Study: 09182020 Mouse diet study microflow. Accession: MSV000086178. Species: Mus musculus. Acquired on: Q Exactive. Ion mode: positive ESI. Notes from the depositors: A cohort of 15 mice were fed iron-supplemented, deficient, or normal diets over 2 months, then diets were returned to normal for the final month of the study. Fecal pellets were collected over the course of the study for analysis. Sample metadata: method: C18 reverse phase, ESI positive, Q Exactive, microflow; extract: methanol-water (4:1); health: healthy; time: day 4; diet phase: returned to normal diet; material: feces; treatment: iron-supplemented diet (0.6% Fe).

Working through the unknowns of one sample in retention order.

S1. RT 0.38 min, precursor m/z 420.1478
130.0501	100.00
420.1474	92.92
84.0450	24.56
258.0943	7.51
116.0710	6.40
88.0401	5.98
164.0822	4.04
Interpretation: Low-mass fragments fit 130.0501 C5H8NO3+, 116.0710 C5H10NO2+, 84.0450 C4H6NO+. No formula scored well. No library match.

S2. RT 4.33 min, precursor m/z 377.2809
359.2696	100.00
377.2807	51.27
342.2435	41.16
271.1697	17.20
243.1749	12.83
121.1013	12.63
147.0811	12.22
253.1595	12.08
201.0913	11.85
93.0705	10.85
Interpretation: C22H37N2O3+; most likely C22H36N2O3 as [M+H]+. No structure assigned.
Annotated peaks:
377.2807: C22H37N2O3+ precursor
359.2696: C22H35N2O2+ loss of H2O
342.2435: C22H32NO2+ loss of H2O + NH3
243.1749: C17H23O+
201.0913: C13H13O2+
147.0811: C10H11O+
93.0705: C7H9+

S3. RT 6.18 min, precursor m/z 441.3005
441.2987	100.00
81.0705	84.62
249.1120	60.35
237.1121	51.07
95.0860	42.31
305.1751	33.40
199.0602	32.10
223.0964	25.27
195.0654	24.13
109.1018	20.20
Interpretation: C28H41O4+; most likely C28H40O4 as [M+H]+. No structure assigned.
Annotated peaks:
441.2987: C28H41O4+ precursor
305.1751: C18H25O4+
249.1120: C14H17O4+
237.1121: C13H17O4+
223.0964: C12H15O4+
195.0654: C10H11O4+
109.1018: C8H13+
95.0860: C7H11+
81.0705: C6H9+
Possible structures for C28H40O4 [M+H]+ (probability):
0.05 CC(C)=CCCC(C)=CCC1(CC=C(C)C)C(=O)C(CC=C(C)C)=C(O)C(C(=O)O)=C1C
0.04 CC(=O)C1=C(O)C2(CC=C(C)C)CC(CC=C(C)C)C(C)(C)C(CC=C(C)C)(C1=O)C2=O
0.04 CC(C)=CCC(=O)C1=C(O)C2(C)CC(CC=C(C)C)C(C)(C)C(CC=C(C)C)(C1=O)C2=O
0.03 CC(=O)c1c(O)cc(OCC=C(C)CCC=C(C)C)c(CC=C(C)CCC=C(C)C)c1O
0.84 something else

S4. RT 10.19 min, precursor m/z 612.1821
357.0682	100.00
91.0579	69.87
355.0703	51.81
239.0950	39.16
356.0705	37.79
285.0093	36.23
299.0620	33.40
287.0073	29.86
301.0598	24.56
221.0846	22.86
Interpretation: No formula scored well. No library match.
